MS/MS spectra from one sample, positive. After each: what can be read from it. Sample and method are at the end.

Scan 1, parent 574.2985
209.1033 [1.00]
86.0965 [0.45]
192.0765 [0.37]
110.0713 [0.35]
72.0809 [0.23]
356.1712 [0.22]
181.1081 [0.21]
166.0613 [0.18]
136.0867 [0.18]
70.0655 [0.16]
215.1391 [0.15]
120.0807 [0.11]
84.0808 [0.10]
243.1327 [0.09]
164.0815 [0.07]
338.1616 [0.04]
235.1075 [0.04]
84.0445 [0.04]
By mass alone: 136.0867 C7H10N3+, 120.0807 C8H10N+, 110.0713 C5H8N3+, 86.0965 C5H12N+, 84.0808 C5H10N+, 72.0809 C4H10N+, 70.0655 C4H8N+. Commonly read as 110.0713 (histidine immonium), 86.0965 (leucine or isoleucine immonium), 70.0655 (proline immonium), though other structures fit. No formula scored well. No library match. Elutes at 2.8 min.

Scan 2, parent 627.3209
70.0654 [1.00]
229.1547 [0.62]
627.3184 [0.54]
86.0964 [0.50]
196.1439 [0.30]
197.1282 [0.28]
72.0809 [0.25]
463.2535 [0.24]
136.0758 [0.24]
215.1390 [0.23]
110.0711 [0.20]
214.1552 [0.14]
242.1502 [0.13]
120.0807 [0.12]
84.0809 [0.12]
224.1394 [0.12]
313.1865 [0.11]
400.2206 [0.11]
Ion C27H48N4NaO11+, likely [M+Na]+ of C27H48N4O11; structure open. Another ion of the same compound would help confirm this. (p = 0.80). Elutes at 2.8 min.
Fragment ions: m/z 627.3184 C27H48N4NaO11+ precursor; m/z 400.2206 C20H31N3NaO4+; m/z 242.1502 C11H20N3O3+; m/z 229.1547 C11H21N2O3+; m/z 224.1394 C11H18N3O2+; m/z 215.1390 C10H19N2O3+; m/z 214.1552 C10H20N3O2+; m/z 197.1282 C10H17N2O2+; m/z 196.1439 C10H18N3O+; m/z 136.0758 C8H10NO+; m/z 120.0807 C8H10N+; m/z 110.0711 C5H8N3+; m/z 86.0964 C5H12N+; m/z 84.0809 C5H10N+; m/z 72.0809 C4H10N+; m/z 70.0654 C4H8N+

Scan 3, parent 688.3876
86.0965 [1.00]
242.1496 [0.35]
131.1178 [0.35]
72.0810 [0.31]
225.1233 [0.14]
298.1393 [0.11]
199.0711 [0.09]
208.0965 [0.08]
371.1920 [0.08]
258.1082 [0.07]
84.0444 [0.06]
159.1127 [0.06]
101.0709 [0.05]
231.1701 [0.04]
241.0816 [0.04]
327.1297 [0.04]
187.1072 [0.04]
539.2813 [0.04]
Ion C30H54N7O11+, likely [M+H]+ of C30H53N7O11; structure open. Class: Carboxylic acids and derivatives. (p = 0.76). Elutes at 2.8 min.
Fragment ions: m/z 298.1393 C13H20N3O5+; m/z 258.1082 C10H16N3O5+; m/z 242.1496 C11H20N3O3+; m/z 231.1701 C11H23N2O3+; m/z 225.1233 C11H17N2O3+; m/z 208.0965 C11H14NO3+; m/z 199.0711 C8H11N2O4+; m/z 159.1127 C7H15N2O2+; m/z 131.1178 C6H15N2O+; m/z 101.0709 C4H9N2O+; m/z 86.0965 C5H12N+; m/z 84.0444 C4H6NO+; m/z 72.0810 C4H10N+

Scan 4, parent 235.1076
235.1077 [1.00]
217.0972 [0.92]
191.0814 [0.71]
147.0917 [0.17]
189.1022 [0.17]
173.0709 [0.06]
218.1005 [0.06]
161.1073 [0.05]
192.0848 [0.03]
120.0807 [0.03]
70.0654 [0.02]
Tentatively 4-(2-hydroxyethyl)-6,7-dimethyl-1H-quinoxaline-2,3-dione, Cc1cc2[nH]c(=O)c(=O)n(CCO)c2cc1C (C12H14N2O3, [M+H]+). (p = 0.56). Elutes at 2.8 min.
Fragment ions: m/z 235.1077 C12H15N2O3+ precursor; m/z 217.0972 C12H13N2O2+ (loss of H2O); m/z 191.0814 C10H11N2O2+ (loss of C2H4O); m/z 189.1022 C11H13N2O+ (loss of CH2O2); m/z 173.0709 C10H9N2O+ (loss of C2H6O2); m/z 161.1073 C10H13N2+ (loss of C2H2O3); m/z 147.0917 C9H11N2+ (loss of C3H4O3)
Candidates for C12H14N2O3 [M+H]+, with the chance of each: 4-(2-hydroxyethyl)-6,7-dimethyl-1H-quinoxaline-2,3-dione, Cc1cc2[nH]c(=O)c(=O)n(CCO)c2cc1C: 56%; not listed: 44%

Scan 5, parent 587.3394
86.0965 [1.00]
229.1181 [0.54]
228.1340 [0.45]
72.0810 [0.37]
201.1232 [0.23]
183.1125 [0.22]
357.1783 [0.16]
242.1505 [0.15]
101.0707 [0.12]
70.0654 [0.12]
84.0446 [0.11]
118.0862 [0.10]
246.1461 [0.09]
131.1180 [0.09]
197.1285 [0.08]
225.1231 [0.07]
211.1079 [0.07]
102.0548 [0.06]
Tentative composition C26H47N6O9+. (p = 0.61). Elutes at 2.9 min.
Fragment ions: m/z 242.1505 C11H20N3O3+; m/z 229.1181 C10H17N2O4+; m/z 228.1340 C10H18N3O3+; m/z 225.1231 C11H17N2O3+; m/z 211.1079 C10H15N2O3+; m/z 201.1232 C9H17N2O3+; m/z 197.1285 C10H17N2O2+; m/z 183.1125 C9H15N2O2+; m/z 131.1180 C6H15N2O+; m/z 118.0862 C5H12NO2+; m/z 102.0548 C4H8NO2+; m/z 101.0707 C4H9N2O+; m/z 86.0965 C5H12N+; m/z 84.0446 C4H6NO+; m/z 72.0810 C4H10N+; m/z 70.0654 C4H8N+

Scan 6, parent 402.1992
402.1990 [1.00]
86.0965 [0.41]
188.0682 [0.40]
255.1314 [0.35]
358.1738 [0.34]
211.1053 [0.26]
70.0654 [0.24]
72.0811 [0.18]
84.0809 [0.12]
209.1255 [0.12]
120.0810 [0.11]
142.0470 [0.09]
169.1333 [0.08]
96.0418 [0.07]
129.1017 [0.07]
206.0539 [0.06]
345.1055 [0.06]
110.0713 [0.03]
Ion C19H29N3NaO5+, likely [M+Na]+ of C19H29N3O5; structure open. Class: Polypeptides. (p = 0.98). Elutes at 2.9 min.
Fragment ions: m/z 402.1990 C19H29N3NaO5+ precursor; m/z 358.1738 C17H25N3NaO4+ (loss of C2H4O); m/z 255.1314 C10H20N2NaO4+ (loss of C9H9NO); m/z 211.1053 C8H16N2NaO3+ (loss of C11H13NO2); m/z 209.1255 C9H18N2NaO2+ (loss of C10H11NO3); m/z 206.0539 C7H9N3NaO3+ (loss of C12H20O2); m/z 188.0682 C9H11NNaO2+; m/z 169.1333 C9H17N2O+; m/z 142.0470 C4H9NNaO3+; m/z 129.1017 C6H13N2O+; m/z 120.0810 C8H10N+; m/z 110.0713 C5H8N3+; m/z 96.0418 C3H7NNaO+; m/z 86.0965 C5H12N+; m/z 84.0809 C5H10N+; m/z 72.0811 C4H10N+; m/z 70.0654 C4H8N+
Candidates for C19H29N3O5 [M+Na]+, with the chance of each: Thr-Ile-Phe, CCC(C)C(NC(=O)C(N)C(C)O)C(=O)NC(Cc1ccccc1)C(=O)O: 11%; not listed: 89%

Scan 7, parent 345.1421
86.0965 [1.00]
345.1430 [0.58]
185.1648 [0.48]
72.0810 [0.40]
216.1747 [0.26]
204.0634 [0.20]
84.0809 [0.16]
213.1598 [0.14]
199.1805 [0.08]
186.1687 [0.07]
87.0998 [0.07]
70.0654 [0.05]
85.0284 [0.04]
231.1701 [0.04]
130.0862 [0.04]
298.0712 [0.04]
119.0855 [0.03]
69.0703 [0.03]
By mass alone: 86.0965 C5H12N+, 84.0809 C5H10N+, 72.0810 C4H10N+, 70.0654 C4H8N+. Commonly read as 86.0965 (leucine or isoleucine immonium), 84.0809 (lysine or pipecolate immonium), though other structures fit. No formula scored well. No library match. Elutes at 2.9 min.

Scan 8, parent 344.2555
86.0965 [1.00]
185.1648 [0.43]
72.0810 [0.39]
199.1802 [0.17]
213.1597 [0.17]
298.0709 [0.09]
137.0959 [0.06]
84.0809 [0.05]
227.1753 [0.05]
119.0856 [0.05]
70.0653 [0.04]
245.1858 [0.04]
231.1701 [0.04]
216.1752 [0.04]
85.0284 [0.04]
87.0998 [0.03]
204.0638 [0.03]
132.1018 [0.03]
[M+H]+ of C17H33N3O4; a weak lead is Val-Leu-Ile, CCC(C)C(NC(=O)C(CC(C)C)NC(=O)C(N)C(C)C)C(=O)O or something close to it. (p = 0.50). Elutes at 2.9 min.
Fragment ions: m/z 245.1858 C12H25N2O3+ (loss of C5H9NO); m/z 231.1701 C11H23N2O3+ (loss of C6H11NO); m/z 227.1753 C12H23N2O2+ (loss of C5H11NO2); m/z 213.1597 C11H21N2O2+ (loss of C6H13NO2); m/z 199.1802 C11H23N2O+ (loss of C6H11NO3); m/z 185.1648 C10H21N2O+ (loss of C7H13NO3); m/z 137.0959 C9H13O+; m/z 119.0856 C9H11+; m/z 86.0965 C5H12N+; m/z 84.0809 C5H10N+; m/z 72.0810 C4H10N+; m/z 70.0653 C4H8N+

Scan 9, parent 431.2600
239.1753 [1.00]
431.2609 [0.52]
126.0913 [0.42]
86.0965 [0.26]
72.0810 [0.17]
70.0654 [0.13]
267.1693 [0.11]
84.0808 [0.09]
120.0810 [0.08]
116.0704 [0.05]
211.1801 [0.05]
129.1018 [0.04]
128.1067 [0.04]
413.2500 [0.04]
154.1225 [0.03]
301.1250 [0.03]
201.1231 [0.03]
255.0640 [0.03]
By mass alone: 126.0913 C7H12NO+, 120.0810 C8H10N+, 116.0704 C5H10NO2+, 86.0965 C5H12N+, 84.0808 C5H10N+, 72.0810 C4H10N+, 70.0654 C4H8N+. Commonly read as 86.0965 (leucine or isoleucine immonium), though other structures fit. No formula scored well. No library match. Elutes at 2.9 min.

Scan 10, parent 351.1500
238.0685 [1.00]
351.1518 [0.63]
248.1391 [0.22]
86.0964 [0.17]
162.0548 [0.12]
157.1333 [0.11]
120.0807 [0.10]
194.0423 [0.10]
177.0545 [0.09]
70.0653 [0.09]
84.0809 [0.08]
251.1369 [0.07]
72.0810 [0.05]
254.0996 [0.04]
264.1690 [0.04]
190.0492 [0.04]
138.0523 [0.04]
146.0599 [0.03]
By mass alone: 157.1333 C8H17N2O+, 120.0807 C8H10N+, 86.0964 C5H12N+, 84.0809 C5H10N+, 70.0653 C4H8N+. Commonly read as 86.0964 (leucine or isoleucine immonium), though other structures fit. No formula scored well. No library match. Elutes at 2.9 min.

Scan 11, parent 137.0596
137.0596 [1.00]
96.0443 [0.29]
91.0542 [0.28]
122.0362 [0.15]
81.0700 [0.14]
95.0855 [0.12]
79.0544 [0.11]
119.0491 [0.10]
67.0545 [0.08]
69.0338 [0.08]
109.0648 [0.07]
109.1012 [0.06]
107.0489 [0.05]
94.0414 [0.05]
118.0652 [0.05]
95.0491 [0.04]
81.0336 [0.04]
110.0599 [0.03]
Ion C8H9O2+, likely [M+H]+ of C8H8O2; structure open. (p = 0.82). Elutes at 2.9 min.
Fragment ions: m/z 137.0596 C8H9O2+ precursor; m/z 122.0362 C7H6O2+•; m/z 119.0491 C8H7O+ (loss of H2O); m/z 109.0648 C7H9O+ (loss of CO); m/z 107.0489 C7H7O+ (loss of CH2O); m/z 95.0491 C6H7O+ (loss of C2H2O); m/z 94.0414 C6H6O+•; m/z 91.0542 C7H7+ (loss of CH2O2); m/z 81.0700 C6H9+ (loss of C2O2); m/z 81.0336 C5H5O+ (loss of C3H4O); m/z 79.0544 C6H7+ (loss of C2H2O2); m/z 69.0338 C4H5O+ (loss of C4H4O); m/z 67.0545 C5H7+ (loss of C3H2O2)
Candidates for C8H8O2 [M+H]+, with the chance of each: OCC#CC#CC=CCO (in silico): 14%; Phenylacetic acid, O=C(O)Cc1ccccc1: 4%; 2,5-Dimethyl-1,4-benzoquinone, CC1=CC(=O)C(C)=CC1=O: 3%; not listed: 79%

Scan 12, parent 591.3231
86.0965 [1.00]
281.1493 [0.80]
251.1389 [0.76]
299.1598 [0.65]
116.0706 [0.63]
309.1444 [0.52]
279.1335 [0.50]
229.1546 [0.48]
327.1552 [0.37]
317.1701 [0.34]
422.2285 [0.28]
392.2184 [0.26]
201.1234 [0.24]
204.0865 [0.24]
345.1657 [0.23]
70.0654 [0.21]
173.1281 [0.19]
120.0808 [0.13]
Ion C26H47N4O11+, likely [M+H]+ of C26H46N4O11; structure open. (p = 0.76). Elutes at 2.9 min.
Fragment ions: m/z 422.2285 C23H34O7+•; m/z 392.2184 C22H32O6+•; m/z 345.1657 C15H25N2O7+; m/z 327.1552 C15H23N2O6+; m/z 317.1701 C14H25N2O6+; m/z 309.1444 C15H21N2O5+; m/z 299.1598 C14H23N2O5+; m/z 281.1493 C14H21N2O4+; m/z 279.1335 C14H19N2O4+; m/z 251.1389 C13H19N2O3+; m/z 229.1546 C11H21N2O3+; m/z 204.0865 C8H14NO5+; m/z 201.1234 C9H17N2O3+; m/z 173.1281 C8H17N2O2+; m/z 120.0808 C8H10N+; m/z 116.0706 C5H10NO2+; m/z 86.0965 C5H12N+; m/z 70.0654 C4H8N+

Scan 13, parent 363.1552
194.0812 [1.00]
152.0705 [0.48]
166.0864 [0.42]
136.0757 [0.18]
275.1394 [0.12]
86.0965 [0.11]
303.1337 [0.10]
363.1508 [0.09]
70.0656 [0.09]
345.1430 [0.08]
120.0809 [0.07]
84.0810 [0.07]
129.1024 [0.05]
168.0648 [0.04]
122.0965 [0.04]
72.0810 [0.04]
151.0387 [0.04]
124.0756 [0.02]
Ion C18H23N2O6+, likely [M+H]+ of C18H22N2O6; structure open. (p = 0.79). Elutes at 2.9 min.
Fragment ions: m/z 363.1508 C18H23N2O6+ precursor; m/z 345.1430 C18H21N2O5+ (loss of H2O); m/z 303.1337 C16H19N2O4+ (loss of C2H4O2); m/z 275.1394 C15H19N2O3+ (loss of C3H4O3); m/z 194.0812 C10H12NO3+ (loss of C8H11NO3); m/z 168.0648 C8H10NO3+ (loss of C10H13NO3); m/z 166.0864 C9H12NO2+ (loss of C9H11NO4); m/z 152.0705 C8H10NO2+; m/z 136.0757 C8H10NO+; m/z 129.1024 C6H13N2O+; m/z 120.0809 C8H10N+; m/z 86.0965 C5H12N+; m/z 84.0810 C5H10N+; m/z 70.0656 C4H8N+

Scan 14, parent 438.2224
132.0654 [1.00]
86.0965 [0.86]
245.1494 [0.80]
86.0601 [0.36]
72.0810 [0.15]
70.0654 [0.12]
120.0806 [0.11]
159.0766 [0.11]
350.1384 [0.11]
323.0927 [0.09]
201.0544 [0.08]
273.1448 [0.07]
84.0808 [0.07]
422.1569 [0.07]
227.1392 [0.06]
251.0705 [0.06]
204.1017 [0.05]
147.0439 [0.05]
Formula candidates: C21H32N3O7+ (score 0.56, explains 83%). The first would be C21H31N3O7 as [M+H]+. Assuming C21H32N3O7+: main product ions: 273.1448 C12H21N2O5+, 245.1494 C11H21N2O4+, 227.1392 C11H19N2O3+, 204.1017 C12H14NO2+, 201.0544 C12H9O3+, 159.0766 C6H11N2O3+, 147.0439 C9H7O2+, 132.0654 C5H10NO3+, 120.0806 C8H10N+, 86.0965 C5H12N+, 86.0601 C4H8NO+, 84.0808 C5H10N+, 72.0810 C4H10N+, 70.0654 C4H8N+. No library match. Elutes at 2.9 min.

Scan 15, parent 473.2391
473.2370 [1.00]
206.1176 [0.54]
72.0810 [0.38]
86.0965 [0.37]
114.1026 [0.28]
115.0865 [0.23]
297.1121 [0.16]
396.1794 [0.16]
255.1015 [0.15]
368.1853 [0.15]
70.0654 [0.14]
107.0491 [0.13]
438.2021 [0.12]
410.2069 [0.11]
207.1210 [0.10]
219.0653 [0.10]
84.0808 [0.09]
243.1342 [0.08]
Tentative composition C24H33N4O6+. Another ion of the same compound would help confirm this. (p = 0.54). Elutes at 2.9 min.
Fragment ions: m/z 473.2370 C24H33N4O6+ precursor; m/z 438.2021 C24H28N3O5+ (loss of H2O + NH3); m/z 410.2069 C23H28N3O4+ (loss of CH5NO2); m/z 396.1794 C23H26NO5+ (loss of CH7N3O); m/z 368.1853 C22H26NO4+ (loss of C2H7N3O2); m/z 297.1121 C18H17O4+ (loss of C6H16N4O2); m/z 255.1015 C16H15O3+; m/z 243.1342 C11H19N2O4+; m/z 219.0653 C12H11O4+; m/z 206.1176 C12H16NO2+; m/z 115.0865 C5H11N2O+; m/z 114.1026 C5H12N3+; m/z 107.0491 C7H7O+; m/z 86.0965 C5H12N+; m/z 84.0808 C5H10N+; m/z 72.0810 C4H10N+; m/z 70.0654 C4H8N+

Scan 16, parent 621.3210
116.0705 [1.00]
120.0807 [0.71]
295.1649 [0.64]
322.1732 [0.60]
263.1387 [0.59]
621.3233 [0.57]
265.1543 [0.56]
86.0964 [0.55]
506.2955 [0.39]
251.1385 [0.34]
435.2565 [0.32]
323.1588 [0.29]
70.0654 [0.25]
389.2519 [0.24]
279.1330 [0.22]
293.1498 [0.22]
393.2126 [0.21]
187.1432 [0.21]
Ion C27H46N6NaO9+, likely [M+Na]+ of C27H46N6O9; structure open. Class: Polypeptides. Another ion of the same compound would help confirm this. (p = 0.87). Elutes at 3.0 min.
Fragment ions: m/z 621.3233 C27H46N6NaO9+ precursor; m/z 265.1543 C14H21N2O3+; m/z 263.1387 C14H19N2O3+; m/z 251.1385 C13H19N2O3+; m/z 187.1432 C9H19N2O2+; m/z 120.0807 C8H10N+; m/z 116.0705 C5H10NO2+; m/z 86.0964 C5H12N+; m/z 70.0654 C4H8N+

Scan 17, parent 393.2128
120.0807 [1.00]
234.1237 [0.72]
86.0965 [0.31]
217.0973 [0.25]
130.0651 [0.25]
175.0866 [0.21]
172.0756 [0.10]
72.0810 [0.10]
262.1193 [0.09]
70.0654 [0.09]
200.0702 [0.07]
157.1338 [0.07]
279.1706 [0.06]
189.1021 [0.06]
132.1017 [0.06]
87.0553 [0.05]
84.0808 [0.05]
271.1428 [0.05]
[M+H]+ of C19H28N4O5; a weak lead is Asn-Phe-Leu, CC(C)CC(NC(=O)C(Cc1ccccc1)NC(=O)C(N)CC(N)=O)C(=O)O or something close to it. (p = 0.53). Elutes at 3.0 min.
Fragment ions: m/z 279.1706 C15H23N2O3+ (loss of C4H6N2O2); m/z 262.1193 C13H16N3O3+ (loss of C6H13NO2); m/z 234.1237 C12H16N3O2+ (loss of C7H13NO3); m/z 217.0973 C12H13N2O2+ (loss of C7H16N2O3); m/z 200.0702 C12H10NO2+ (loss of C7H19N3O3); m/z 189.1021 C11H13N2O+; m/z 175.0866 C10H11N2O+; m/z 172.0756 C11H10NO+; m/z 157.1338 C8H17N2O+; m/z 132.1017 C6H14NO2+; m/z 130.0651 C9H8N+; m/z 120.0807 C8H10N+; m/z 87.0553 C3H7N2O+; m/z 86.0965 C5H12N+; m/z 84.0808 C5H10N+; m/z 72.0810 C4H10N+; m/z 70.0654 C4H8N+
Candidates for C19H28N4O5 [M+H]+, with the chance of each: Asn-Phe-Leu, CC(C)CC(NC(=O)C(Cc1ccccc1)NC(=O)C(N)CC(N)=O)C(=O)O: 32%; Asn-Phe-Ile, CCC(C)C(NC(=O)C(Cc1ccccc1)NC(=O)C(N)CC(N)=O)C(=O)O: 9%; not listed: 59%

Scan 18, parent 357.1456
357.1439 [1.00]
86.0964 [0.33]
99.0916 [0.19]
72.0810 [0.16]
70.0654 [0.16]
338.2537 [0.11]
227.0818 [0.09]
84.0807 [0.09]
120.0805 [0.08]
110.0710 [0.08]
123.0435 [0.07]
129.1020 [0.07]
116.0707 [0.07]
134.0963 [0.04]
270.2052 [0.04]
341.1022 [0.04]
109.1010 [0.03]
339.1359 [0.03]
By mass alone: 134.0963 C9H12N+, 129.1020 C6H13N2O+, 120.0805 C8H10N+, 116.0707 C5H10NO2+, 110.0710 C5H8N3+, 109.1010 C8H13+, 99.0916 C5H11N2+, 86.0964 C5H12N+, 84.0807 C5H10N+, 72.0810 C4H10N+, 70.0654 C4H8N+. Commonly read as 120.0805 (phenylalanine immonium), 110.0710 (histidine immonium), 86.0964 (leucine or isoleucine immonium), though other structures fit. No formula scored well. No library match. Elutes at 3.0 min.

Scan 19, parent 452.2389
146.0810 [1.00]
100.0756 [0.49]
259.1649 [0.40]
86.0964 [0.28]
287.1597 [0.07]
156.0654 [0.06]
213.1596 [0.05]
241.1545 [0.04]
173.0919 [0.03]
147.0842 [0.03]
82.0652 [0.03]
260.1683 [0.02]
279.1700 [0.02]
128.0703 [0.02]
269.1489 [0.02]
Ion C22H34N3O7+, likely [M+H]+ of C22H33N3O7; structure open. (p = 0.90). Elutes at 3.0 min.
Fragment ions: m/z 287.1597 C13H23N2O5+ (loss of C9H11NO2); m/z 259.1649 C12H23N2O4+ (loss of C10H11NO3); m/z 241.1545 C12H21N2O3+; m/z 213.1596 C11H21N2O2+; m/z 156.0654 C7H10NO3+; m/z 146.0810 C6H12NO3+; m/z 100.0756 C5H10NO+; m/z 86.0964 C5H12N+

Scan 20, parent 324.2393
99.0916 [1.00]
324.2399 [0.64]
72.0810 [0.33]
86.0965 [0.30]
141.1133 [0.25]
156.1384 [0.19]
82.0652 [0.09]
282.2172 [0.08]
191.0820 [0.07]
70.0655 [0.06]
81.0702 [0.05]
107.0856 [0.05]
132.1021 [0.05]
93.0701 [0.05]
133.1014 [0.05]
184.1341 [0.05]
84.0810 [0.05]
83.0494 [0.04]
By mass alone: 141.1133 C6H13N4+, 99.0916 C5H11N2+, 86.0965 C5H12N+, 82.0652 C5H8N+, 81.0702 C6H9+, 72.0810 C4H10N+, 70.0655 C4H8N+. Commonly read as 86.0965 (leucine or isoleucine immonium), though other structures fit. Formula candidates: C16H30N5O2+ (score 0.22, explains 89%). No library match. Elutes at 3.0 min.

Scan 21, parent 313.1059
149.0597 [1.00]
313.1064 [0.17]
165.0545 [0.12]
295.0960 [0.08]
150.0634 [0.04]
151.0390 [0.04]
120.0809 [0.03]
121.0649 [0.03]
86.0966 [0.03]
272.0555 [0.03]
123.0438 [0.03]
Ion C18H17O5+, likely [M+H]+ of C18H16O5; structure open. (p = 0.72). Elutes at 3.0 min.
Fragment ions: m/z 313.1064 C18H17O5+ precursor; m/z 295.0960 C18H15O4+ (loss of H2O); m/z 165.0545 C9H9O3+ (loss of C9H8O2); m/z 149.0597 C9H9O2+ (loss of C9H8O3)

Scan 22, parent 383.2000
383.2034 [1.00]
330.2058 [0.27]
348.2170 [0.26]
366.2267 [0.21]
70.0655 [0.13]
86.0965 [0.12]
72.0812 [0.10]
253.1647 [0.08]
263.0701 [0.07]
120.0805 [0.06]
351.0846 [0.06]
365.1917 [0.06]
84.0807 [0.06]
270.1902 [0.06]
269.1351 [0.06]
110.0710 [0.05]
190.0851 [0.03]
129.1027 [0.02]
By mass alone: 129.1027 C6H13N2O+, 120.0805 C8H10N+, 110.0710 C5H8N3+, 86.0965 C5H12N+, 84.0807 C5H10N+, 72.0812 C4H10N+, 70.0655 C4H8N+. Commonly read as 120.0805 (phenylalanine immonium), 110.0710 (histidine immonium), 86.0965 (leucine or isoleucine immonium), though other structures fit. No formula scored well. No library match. Elutes at 3.0 min.

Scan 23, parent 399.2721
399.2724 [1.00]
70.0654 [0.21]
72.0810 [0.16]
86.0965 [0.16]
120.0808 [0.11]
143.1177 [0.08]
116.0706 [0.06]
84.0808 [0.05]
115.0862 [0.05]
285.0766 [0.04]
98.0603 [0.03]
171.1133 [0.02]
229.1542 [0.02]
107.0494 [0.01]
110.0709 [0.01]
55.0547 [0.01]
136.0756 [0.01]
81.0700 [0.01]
By mass alone: 171.1133 C8H15N2O2+, 143.1177 C7H15N2O+, 120.0808 C8H10N+, 116.0706 C5H10NO2+, 115.0862 C5H11N2O+, 110.0709 C5H8N3+, 107.0494 C7H7O+, 98.0603 C5H8NO+, 86.0965 C5H12N+, 84.0808 C5H10N+, 72.0810 C4H10N+, 70.0654 C4H8N+, 55.0547 C4H7+. Commonly read as 120.0808 (phenylalanine immonium), 86.0965 (leucine or isoleucine immonium), 84.0808 (lysine or pipecolate immonium), though other structures fit. No formula scored well. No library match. Elutes at 3.0 min.

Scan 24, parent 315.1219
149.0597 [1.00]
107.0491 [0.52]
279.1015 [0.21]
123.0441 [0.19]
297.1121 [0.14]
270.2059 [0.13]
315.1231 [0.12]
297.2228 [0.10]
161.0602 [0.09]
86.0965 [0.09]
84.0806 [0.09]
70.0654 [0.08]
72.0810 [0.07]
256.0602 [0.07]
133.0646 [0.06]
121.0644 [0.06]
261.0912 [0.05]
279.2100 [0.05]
Ion C18H19O5+, likely [M+H]+ of C18H18O5; structure open. (p = 0.95). Elutes at 3.0 min.
Fragment ions: m/z 315.1231 C18H19O5+ precursor; m/z 297.1121 C18H17O4+ (loss of H2O); m/z 279.1015 C18H15O3+ (loss of 2 H2O); m/z 261.0912 C18H13O2+ (loss of 3 H2O); m/z 161.0602 C10H9O2+ (loss of C8H10O3); m/z 149.0597 C9H9O2+ (loss of C9H10O3); m/z 133.0646 C9H9O+ (loss of C9H10O4); m/z 123.0441 C7H7O2+ (loss of C11H12O3); m/z 121.0644 C8H9O+ (loss of C10H10O4); m/z 107.0491 C7H7O+
Candidates for C18H18O5 [M+H]+, with the chance of each: 4-Hydroxyenterolactone, O=C1OCC(Cc2cccc(O)c2)C1Cc1ccc(O)c(O)c1: 23%; 4'-Hydroxyenterolactone, O=C1OCC(Cc2ccc(O)c(O)c2)C1Cc1cccc(O)c1: 20%; 5-Hydroxyenterolactone, O=C1OCC(Cc2cccc(O)c2)C1Cc1cc(O)cc(O)c1: 6%; 2'-Hydroxyenterolactone, O=C1OCC(Cc2cccc(O)c2O)C1Cc1cccc(O)c1: 5%; not listed: 46%

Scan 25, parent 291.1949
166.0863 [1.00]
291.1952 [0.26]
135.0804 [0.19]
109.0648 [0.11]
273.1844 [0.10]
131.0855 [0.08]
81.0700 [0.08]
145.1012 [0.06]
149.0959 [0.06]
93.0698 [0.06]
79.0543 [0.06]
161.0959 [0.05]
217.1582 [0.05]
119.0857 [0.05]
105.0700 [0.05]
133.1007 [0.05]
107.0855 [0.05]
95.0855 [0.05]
Tentative composition C18H27O3+. This scan alone may not settle the call. Much of the strong signal is not assigned to this ion. Elutes at 3.1 min.

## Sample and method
Organism or sample type: Homo sapiens
Mass spectrometer: Q Exactive
Study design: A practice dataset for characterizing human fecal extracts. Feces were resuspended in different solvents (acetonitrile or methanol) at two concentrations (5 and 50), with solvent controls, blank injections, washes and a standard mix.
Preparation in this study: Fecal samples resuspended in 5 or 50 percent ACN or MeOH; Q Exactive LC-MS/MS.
Sample metadata: material: feces; extract: 50% acetonitrile
Title: Fecal characterization test dataset
